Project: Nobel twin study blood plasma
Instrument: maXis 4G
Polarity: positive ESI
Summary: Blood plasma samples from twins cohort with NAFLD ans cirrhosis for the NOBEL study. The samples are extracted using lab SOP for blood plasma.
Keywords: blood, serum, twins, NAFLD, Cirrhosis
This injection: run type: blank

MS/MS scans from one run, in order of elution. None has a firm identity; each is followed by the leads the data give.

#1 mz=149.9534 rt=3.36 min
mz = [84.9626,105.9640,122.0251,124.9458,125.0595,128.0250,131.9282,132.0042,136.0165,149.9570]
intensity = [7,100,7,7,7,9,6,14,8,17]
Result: Likely inorganic or metal-containing ion. (p = 0.65)

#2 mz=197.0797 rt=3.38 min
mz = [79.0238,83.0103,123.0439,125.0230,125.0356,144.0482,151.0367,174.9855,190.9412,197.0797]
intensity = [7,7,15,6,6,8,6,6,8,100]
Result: Losses from the precursor: C2H6O to 151.0367. Tentative composition C10H13O4+. Another ion of the same compound would help confirm this.

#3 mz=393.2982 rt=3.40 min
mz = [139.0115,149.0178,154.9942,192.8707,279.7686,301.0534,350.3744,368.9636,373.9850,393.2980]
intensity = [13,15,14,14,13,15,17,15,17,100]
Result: Tentative composition C22H42NaO4+. Another ion of the same compound would help confirm this. Much of the strong signal is not assigned to this ion.

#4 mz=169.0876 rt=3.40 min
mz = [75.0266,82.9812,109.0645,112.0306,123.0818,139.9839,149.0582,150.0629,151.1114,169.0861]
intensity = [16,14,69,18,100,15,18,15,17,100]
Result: Losses from the precursor: CH2O2 to 123.0818.

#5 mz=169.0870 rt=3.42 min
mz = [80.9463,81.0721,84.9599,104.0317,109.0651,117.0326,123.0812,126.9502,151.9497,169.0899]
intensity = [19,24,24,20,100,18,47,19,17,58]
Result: Losses from the precursor: CH2O2 to 123.0812, C2H4O2 to 109.0651.

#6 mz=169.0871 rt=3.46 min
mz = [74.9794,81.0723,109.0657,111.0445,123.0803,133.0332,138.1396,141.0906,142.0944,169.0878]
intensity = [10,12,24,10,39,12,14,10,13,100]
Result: Losses from the precursor: C2H4O2 to 109.0657.

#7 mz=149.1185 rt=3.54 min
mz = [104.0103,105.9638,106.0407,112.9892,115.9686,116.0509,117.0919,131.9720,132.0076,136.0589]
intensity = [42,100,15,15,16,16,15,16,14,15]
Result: Losses from the precursor: CH4O to 117.0919.

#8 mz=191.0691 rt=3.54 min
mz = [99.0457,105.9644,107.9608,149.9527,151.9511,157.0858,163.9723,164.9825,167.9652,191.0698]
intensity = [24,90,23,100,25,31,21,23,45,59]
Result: Likely inorganic or metal-containing ion. (p = 0.80)

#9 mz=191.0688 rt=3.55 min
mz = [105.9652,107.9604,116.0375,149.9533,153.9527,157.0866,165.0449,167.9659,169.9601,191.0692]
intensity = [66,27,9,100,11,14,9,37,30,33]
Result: Likely inorganic or metal-containing ion. (p = 0.80)

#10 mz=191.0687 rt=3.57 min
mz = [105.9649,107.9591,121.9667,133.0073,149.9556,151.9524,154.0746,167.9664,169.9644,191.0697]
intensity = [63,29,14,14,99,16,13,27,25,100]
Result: Likely inorganic or metal-containing ion. (p = 0.80)

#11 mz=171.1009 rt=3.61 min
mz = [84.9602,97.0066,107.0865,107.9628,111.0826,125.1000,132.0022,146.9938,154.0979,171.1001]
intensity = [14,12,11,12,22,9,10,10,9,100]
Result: Tentative composition C9H15O3+. This scan alone may not settle the call.

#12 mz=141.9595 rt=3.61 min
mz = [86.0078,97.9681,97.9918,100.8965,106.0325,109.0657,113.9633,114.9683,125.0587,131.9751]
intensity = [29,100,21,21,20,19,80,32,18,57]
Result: Likely inorganic or metal-containing ion. (p = 0.80)

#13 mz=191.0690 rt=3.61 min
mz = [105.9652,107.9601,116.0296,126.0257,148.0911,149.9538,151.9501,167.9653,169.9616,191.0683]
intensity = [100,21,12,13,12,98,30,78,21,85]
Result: Likely inorganic or metal-containing ion. (p = 0.80)

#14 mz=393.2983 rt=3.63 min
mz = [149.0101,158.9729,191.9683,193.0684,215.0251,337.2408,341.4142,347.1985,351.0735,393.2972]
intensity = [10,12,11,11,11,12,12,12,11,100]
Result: Tentative composition C22H42NaO4+. Another ion of the same compound would help confirm this. Much of the strong signal is not assigned to this ion.

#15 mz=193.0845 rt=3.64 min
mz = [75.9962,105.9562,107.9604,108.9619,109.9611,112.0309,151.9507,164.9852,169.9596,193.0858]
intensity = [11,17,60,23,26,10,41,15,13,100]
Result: Likely inorganic or metal-containing ion. This scan alone may not settle the call. (p = 0.78)

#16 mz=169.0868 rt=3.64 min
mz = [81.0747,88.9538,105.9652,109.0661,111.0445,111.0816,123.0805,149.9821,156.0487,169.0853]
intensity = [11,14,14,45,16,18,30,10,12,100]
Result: Losses from the precursor: CH2O2 to 123.0805, C2H4O2 to 109.0661. Ion formula C9H13O3+; adduct and structure open. This scan alone may not settle the call.

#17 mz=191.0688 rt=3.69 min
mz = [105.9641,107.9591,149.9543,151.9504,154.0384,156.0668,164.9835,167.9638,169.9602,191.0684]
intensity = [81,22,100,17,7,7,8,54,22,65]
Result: Likely inorganic or metal-containing ion. (p = 0.80)

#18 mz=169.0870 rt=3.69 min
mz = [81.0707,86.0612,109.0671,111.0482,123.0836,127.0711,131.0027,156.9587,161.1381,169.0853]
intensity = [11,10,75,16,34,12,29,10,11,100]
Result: Ion formula C9H13O3+; adduct and structure open. This scan alone may not settle the call. Much of the strong signal is not assigned to this ion.

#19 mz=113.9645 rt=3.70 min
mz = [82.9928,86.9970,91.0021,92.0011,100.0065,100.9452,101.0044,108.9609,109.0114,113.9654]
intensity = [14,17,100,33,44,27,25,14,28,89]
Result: Reads as iron adduct ion (FeC2H4NO+). This scan alone may not settle the call. (p = 0.94)

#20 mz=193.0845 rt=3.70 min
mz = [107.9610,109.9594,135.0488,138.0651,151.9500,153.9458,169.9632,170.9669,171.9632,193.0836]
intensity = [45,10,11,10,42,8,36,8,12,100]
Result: Likely inorganic or metal-containing ion. (p = 0.80)

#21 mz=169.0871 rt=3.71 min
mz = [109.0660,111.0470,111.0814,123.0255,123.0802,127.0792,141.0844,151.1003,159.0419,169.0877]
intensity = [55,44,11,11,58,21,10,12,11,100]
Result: Losses from the precursor: C2H4O2 to 109.0660.

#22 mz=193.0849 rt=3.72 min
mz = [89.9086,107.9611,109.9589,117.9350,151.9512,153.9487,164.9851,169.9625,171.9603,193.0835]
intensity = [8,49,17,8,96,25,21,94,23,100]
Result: Likely inorganic or metal-containing ion. (p = 0.80)

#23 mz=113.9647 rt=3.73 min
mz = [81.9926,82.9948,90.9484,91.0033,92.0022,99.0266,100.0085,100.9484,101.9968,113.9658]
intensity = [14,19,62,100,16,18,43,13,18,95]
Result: Reads as iron adduct ion (FeC2H4NO+). This scan alone may not settle the call. (p = 0.94)

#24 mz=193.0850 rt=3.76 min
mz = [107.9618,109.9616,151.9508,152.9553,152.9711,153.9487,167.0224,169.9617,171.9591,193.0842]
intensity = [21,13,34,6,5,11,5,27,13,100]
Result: Likely inorganic or metal-containing ion. (p = 0.80)

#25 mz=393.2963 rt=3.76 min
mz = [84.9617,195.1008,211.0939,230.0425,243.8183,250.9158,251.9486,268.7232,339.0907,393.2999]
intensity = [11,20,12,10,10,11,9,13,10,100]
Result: Tentative composition C22H42NaO4+. Another ion of the same compound would help confirm this.

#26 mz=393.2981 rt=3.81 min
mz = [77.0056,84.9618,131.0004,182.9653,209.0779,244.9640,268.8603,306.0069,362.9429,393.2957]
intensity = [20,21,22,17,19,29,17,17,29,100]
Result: Tentative composition C22H42NaO4+. Another ion of the same compound would help confirm this. Much of the strong signal is not assigned to this ion.

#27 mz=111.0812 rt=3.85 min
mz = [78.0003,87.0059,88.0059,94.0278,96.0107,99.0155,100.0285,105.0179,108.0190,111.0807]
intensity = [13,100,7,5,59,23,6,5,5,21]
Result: No confident match or formula.

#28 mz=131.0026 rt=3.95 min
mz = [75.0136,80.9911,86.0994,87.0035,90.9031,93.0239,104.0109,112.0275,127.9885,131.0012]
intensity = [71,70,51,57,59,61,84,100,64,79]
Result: No confident match or formula.

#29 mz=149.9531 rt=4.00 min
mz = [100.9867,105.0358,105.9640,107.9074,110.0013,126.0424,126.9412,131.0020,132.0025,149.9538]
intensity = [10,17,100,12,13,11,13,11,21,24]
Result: Likely inorganic or metal-containing ion. This scan alone may not settle the call. (p = 0.78)

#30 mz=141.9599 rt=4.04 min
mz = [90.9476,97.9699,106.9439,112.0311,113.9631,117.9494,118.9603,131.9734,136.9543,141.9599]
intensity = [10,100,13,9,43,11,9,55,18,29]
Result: Likely inorganic or metal-containing ion. (p = 0.80)

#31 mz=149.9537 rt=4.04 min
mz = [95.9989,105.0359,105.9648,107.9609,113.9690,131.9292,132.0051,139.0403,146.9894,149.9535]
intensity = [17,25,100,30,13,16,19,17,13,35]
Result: Likely inorganic or metal-containing ion. This scan alone may not settle the call. (p = 0.63)

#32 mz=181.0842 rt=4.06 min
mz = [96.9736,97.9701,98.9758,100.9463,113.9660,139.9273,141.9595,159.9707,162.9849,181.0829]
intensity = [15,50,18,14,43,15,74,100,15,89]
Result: Likely inorganic or metal-containing ion. This scan alone may not settle the call. (p = 0.77)

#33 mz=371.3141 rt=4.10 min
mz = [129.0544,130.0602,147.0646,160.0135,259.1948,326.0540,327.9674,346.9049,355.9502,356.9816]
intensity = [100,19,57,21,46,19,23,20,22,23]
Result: Tentative composition C22H43O4+. This scan alone may not settle the call. Much of the strong signal is not assigned to this ion.

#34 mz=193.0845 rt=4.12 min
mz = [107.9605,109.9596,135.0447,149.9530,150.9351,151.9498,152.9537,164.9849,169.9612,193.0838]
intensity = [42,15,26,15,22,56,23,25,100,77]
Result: Likely inorganic or metal-containing ion. This scan alone may not settle the call. (p = 0.78)
